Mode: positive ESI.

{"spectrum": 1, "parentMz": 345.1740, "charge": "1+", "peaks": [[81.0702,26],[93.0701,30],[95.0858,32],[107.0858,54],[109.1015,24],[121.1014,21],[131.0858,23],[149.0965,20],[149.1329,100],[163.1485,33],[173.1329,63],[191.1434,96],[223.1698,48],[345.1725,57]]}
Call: Small ions: 173.1329 C13H17+, 163.1485 C12H19+, 149.1329 C11H17+, 107.0858 C8H11+, 95.0858 C7H11+. Tentative formulas, best first: C17H29O5S+, score 0.86. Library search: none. It comes off at 582 s.

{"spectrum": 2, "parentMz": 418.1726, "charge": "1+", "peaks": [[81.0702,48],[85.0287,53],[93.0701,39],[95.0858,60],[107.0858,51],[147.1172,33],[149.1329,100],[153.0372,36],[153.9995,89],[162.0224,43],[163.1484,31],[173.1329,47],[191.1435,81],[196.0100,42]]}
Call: Best ion formula, uncertain: C19H32NO5S2+. It comes off at 586 s.

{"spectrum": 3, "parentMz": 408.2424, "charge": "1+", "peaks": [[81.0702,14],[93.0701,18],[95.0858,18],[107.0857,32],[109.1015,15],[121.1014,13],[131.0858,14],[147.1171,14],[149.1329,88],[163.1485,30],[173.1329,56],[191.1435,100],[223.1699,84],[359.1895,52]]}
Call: Tentative formulas, best first: C19H38NO6S+, score 0.85. If C19H38NO6S+: assigned ions: 223.1699 C14H23O2+, 191.1435 C13H19O+, 173.1329 C13H17+, 149.1329 C11H17+. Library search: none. It comes off at 594 s.

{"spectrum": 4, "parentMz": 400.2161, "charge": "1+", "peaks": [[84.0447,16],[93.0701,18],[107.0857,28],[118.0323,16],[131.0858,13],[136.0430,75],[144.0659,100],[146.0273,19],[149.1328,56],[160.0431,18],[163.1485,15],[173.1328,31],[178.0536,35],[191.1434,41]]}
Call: Main product ions: 144.0659 C6H10NO3+, 136.0430 C4H10NO2S+. Best ion formula, uncertain: C20H34NO5S+. It comes off at 603 s.

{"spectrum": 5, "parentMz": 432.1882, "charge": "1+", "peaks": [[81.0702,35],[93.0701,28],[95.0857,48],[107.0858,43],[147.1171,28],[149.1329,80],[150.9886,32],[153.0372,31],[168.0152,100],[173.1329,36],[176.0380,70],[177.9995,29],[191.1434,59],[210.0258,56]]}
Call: Small ions: 173.1329 C13H17+, 149.1329 C11H17+, 107.0858 C8H11+, 95.0857 C7H11+, 81.0702 C6H9+. Tentative formulas, best first: C20H34NO5S2+, score 0.25. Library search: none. It comes off at 613 s.

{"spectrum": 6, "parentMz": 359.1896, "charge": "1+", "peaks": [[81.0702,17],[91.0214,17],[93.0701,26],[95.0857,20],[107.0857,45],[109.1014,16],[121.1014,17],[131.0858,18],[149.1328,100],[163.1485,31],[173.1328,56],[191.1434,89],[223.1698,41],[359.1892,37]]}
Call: Best ion formula, uncertain: C18H31O5S+. This ion alone may not settle the call. It comes off at 614 s.

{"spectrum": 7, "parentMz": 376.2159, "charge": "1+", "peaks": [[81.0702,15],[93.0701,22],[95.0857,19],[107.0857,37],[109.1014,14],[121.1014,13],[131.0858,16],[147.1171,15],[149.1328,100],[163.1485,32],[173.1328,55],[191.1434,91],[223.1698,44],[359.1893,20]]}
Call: Losses from the precursor: NH3 to 359.1893. Best ion formula, uncertain: C18H34NO5S+. It comes off at 615 s.

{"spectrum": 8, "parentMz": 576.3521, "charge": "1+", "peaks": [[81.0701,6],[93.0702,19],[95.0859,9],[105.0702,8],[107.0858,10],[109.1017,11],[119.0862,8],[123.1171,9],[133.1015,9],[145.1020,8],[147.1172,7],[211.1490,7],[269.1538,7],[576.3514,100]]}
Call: C30H51NNaO8+; most likely C30H51NO8 as [M+Na]+. No structure assigned. This ion alone may not settle the call. It comes off at 673 s.

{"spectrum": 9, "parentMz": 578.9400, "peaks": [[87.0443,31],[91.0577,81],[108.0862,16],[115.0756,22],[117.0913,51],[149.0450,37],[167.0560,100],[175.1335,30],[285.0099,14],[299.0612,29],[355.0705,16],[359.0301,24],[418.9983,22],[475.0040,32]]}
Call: Small ions: 149.0450 C5H9O5+, 117.0913 C6H13O2+, 115.0756 C6H11O2+, 87.0443 C4H7O2+. No confident formula. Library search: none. It comes off at 675 s.

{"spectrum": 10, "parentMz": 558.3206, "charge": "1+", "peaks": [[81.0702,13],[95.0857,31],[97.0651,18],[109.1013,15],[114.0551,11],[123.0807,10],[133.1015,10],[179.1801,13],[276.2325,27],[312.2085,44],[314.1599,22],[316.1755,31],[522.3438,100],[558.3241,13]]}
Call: Losses from the precursor: HCl to 522.3438. Small ions: 114.0551 C5H8NO2+, 109.1013 C8H13+, 97.0651 C6H9O+, 95.0857 C7H11+, 81.0702 C6H9+. No confident formula. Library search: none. It comes off at 676 s.

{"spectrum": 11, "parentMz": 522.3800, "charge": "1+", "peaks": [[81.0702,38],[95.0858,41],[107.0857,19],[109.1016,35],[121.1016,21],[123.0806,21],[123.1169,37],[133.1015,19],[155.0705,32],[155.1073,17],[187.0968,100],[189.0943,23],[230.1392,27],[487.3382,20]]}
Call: Main product ions: 187.0968 C9H15O4+, 95.0858 C7H11+. Best ion formula, uncertain: C30H52NO6+. It comes off at 678 s.

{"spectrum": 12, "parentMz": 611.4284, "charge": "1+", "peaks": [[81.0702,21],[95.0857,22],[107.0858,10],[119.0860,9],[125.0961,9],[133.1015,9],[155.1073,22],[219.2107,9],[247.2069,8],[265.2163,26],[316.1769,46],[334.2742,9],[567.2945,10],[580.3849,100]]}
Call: Losses from the precursor: CH5N to 580.3849. Best ion formula, uncertain: C33H59N2O8+. It comes off at 681 s.
Chance of each structure for C33H55NO8 [M+NH4]+: Discodermolide, C=CC=CC(C)C(OC(N)=O)C(C)C(O)C(C)CC(C)=CC(C)C(O)C(C)C=CC(O)CC1OC(=O)C(C)C(O)C1C, p=0.50; something else, p=0.50

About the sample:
Source given for the study: environmental samples
Instrument: Q Exactive
Sample metadata: extract: solid-phase extraction (PPL); material: reef seawater dissolved organic matter (PPL extract); setting: coral reef, Moorea
Dataset: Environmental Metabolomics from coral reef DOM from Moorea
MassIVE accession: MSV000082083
